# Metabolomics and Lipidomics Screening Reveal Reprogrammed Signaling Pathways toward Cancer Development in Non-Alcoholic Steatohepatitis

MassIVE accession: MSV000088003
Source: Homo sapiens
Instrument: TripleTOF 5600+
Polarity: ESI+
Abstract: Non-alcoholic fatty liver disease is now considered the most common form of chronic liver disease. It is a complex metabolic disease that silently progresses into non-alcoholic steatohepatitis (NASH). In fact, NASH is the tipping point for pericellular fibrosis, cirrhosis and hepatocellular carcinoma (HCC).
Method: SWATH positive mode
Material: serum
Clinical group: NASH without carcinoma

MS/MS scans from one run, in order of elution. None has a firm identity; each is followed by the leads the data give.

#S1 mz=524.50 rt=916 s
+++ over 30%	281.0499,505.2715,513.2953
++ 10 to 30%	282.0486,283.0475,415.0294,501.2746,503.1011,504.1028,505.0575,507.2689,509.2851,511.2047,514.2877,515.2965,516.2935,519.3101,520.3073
Likely siloxane background ion. This scan alone may not settle the call. (p = 0.93)

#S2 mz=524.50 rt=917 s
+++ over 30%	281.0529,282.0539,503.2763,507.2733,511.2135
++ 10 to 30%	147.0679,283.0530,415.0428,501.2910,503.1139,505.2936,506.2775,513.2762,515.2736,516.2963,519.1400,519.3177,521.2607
Likely siloxane background ion. This scan alone may not settle the call. (p = 0.93)

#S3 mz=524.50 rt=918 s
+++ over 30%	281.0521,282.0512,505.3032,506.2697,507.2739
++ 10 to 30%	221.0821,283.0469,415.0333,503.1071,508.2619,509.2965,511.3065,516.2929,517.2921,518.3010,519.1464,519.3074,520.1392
Likely siloxane background ion. This scan alone may not settle the call. (p = 0.93)

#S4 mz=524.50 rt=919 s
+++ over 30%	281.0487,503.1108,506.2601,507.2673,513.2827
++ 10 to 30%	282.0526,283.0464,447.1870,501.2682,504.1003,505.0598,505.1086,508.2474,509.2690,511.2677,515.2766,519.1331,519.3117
Likely siloxane background ion. This scan alone may not settle the call. (p = 0.93)

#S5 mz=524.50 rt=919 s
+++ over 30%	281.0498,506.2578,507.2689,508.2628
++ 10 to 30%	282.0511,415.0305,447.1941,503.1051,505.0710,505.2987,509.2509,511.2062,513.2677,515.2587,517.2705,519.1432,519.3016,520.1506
Likely siloxane background ion. This scan alone may not settle the call. (p = 0.93)

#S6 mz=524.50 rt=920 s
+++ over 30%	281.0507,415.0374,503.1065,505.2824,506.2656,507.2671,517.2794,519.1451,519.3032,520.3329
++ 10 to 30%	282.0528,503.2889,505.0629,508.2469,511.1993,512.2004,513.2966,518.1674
Likely siloxane background ion. This scan alone may not settle the call. (p = 0.93)

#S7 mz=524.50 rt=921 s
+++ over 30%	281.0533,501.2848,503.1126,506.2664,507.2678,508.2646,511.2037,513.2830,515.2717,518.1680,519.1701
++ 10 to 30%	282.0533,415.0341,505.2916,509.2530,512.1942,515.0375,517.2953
Likely siloxane background ion. This scan alone may not settle the call. (p = 0.93)

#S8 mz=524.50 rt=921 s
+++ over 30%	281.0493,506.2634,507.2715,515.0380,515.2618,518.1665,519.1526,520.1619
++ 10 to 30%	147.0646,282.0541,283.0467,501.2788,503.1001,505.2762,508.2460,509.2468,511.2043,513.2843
Likely siloxane background ion. This scan alone may not settle the call. (p = 0.93)

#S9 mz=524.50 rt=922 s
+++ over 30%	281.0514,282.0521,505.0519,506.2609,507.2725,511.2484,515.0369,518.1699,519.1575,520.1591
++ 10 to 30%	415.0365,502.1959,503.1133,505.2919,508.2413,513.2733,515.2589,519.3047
Likely siloxane background ion. This scan alone may not settle the call. (p = 0.93)

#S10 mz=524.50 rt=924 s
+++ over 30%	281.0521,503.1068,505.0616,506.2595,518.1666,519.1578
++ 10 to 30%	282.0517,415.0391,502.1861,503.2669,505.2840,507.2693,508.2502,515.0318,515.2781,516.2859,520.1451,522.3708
Likely siloxane background ion. This scan alone may not settle the call. (p = 0.93)

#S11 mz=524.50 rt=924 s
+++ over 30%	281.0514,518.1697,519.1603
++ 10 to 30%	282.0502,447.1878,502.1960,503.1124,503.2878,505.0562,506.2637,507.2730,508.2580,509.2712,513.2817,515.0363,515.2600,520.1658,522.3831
Likely siloxane background ion. This scan alone may not settle the call. (p = 0.93)

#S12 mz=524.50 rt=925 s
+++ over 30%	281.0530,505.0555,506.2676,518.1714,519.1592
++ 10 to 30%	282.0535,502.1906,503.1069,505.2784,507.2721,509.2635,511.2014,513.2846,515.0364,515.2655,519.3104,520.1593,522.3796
Likely siloxane background ion. This scan alone may not settle the call. (p = 0.93)

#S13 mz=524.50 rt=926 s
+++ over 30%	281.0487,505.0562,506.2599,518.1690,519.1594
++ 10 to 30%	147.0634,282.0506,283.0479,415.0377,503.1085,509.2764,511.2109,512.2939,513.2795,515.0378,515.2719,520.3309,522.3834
Likely siloxane background ion. This scan alone may not settle the call. (p = 0.93)

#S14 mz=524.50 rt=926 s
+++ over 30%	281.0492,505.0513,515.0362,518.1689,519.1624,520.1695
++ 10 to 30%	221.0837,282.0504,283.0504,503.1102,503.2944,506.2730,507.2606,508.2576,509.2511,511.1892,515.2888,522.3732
Likely siloxane background ion. This scan alone may not settle the call. (p = 0.93)

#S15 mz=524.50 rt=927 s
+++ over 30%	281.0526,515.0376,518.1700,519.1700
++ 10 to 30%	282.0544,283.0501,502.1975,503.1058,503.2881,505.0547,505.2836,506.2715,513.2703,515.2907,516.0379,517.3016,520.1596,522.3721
Likely siloxane background ion. This scan alone may not settle the call. (p = 0.93)

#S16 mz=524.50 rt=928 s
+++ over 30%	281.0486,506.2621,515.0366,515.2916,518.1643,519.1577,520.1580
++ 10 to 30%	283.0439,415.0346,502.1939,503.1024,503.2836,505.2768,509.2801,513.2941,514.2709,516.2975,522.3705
Likely siloxane background ion. This scan alone may not settle the call. (p = 0.93)

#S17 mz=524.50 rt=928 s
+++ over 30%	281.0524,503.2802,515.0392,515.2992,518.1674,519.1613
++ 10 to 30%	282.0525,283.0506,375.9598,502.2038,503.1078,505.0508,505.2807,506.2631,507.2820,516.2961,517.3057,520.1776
Likely siloxane background ion. This scan alone may not settle the call. (p = 0.93)

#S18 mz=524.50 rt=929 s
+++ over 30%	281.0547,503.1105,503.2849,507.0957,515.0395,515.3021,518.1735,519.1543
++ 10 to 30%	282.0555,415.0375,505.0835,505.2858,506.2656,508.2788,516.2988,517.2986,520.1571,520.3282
Likely siloxane background ion. This scan alone may not settle the call. (p = 0.93)

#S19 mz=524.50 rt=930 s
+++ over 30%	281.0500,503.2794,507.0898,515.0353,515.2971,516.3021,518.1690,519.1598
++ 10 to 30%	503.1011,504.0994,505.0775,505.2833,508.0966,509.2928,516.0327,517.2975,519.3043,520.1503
Likely siloxane background ion. This scan alone may not settle the call. (p = 0.93)

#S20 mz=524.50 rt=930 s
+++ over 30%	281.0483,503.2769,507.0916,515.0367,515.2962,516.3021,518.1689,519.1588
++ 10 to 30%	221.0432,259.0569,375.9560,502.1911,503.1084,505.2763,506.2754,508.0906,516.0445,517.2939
Likely siloxane background ion. This scan alone may not settle the call. (p = 0.93)

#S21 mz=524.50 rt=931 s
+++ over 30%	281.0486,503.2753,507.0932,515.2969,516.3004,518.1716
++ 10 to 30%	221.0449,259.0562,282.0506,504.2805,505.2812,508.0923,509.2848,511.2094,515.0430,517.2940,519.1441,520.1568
Likely siloxane background ion. This scan alone may not settle the call. (p = 0.93)

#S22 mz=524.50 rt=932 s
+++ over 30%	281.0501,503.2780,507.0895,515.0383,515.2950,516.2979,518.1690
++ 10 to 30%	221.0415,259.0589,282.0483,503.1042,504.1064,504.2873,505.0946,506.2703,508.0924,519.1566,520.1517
Likely siloxane background ion. This scan alone may not settle the call. (p = 0.93)

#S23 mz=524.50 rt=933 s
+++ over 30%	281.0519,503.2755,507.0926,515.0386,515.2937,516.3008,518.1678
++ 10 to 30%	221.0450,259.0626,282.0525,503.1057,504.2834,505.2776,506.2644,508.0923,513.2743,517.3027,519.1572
Likely siloxane background ion. This scan alone may not settle the call. (p = 0.93)

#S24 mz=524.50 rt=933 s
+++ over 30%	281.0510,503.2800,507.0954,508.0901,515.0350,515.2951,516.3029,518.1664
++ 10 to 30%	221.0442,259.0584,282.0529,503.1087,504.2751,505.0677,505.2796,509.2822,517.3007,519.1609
Likely siloxane background ion. This scan alone may not settle the call. (p = 0.93)

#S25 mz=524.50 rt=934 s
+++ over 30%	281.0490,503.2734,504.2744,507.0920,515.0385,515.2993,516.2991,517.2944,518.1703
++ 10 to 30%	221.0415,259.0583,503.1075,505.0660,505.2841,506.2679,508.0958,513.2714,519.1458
Likely siloxane background ion. This scan alone may not settle the call. (p = 0.93)
